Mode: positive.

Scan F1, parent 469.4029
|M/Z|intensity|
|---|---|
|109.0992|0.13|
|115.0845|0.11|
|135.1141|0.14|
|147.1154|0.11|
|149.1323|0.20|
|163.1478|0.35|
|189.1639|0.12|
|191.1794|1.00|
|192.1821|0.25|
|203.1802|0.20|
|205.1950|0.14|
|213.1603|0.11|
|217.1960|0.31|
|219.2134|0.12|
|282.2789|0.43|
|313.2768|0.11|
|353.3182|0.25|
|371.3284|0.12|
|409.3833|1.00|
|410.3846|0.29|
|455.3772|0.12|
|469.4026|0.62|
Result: Composition C32H53O2+; not identified further. A better scan would help confirm this. Retention time: 459 s.

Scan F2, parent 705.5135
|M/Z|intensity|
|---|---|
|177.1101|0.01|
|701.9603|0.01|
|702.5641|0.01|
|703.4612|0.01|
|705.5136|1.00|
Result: Ion formula probably C37H74N2O8P+. A better scan would help confirm this. Retention time: 459 s.

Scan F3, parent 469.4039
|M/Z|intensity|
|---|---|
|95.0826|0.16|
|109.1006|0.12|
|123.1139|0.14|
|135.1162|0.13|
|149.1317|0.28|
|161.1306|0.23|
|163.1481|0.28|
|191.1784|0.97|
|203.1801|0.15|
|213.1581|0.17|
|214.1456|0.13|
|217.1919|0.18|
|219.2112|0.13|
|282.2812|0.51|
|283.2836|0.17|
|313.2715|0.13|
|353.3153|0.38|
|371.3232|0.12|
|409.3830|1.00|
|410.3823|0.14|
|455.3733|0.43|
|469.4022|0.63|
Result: Composition C32H53O2+; not identified further. A better scan would help confirm this. Retention time: 459 s.
